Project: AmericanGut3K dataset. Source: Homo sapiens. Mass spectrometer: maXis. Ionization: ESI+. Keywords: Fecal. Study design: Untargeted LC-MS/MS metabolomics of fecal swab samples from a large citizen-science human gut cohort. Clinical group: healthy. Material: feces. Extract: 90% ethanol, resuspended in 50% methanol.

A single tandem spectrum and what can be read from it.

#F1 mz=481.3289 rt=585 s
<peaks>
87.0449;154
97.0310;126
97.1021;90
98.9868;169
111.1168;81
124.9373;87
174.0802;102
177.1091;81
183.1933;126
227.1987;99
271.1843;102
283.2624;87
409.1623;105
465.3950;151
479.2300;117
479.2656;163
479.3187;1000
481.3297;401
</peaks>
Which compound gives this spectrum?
Fragments with one fitting formula: 111.1168 C8H15+, 87.0449 C4H7O2+. No confident formula. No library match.
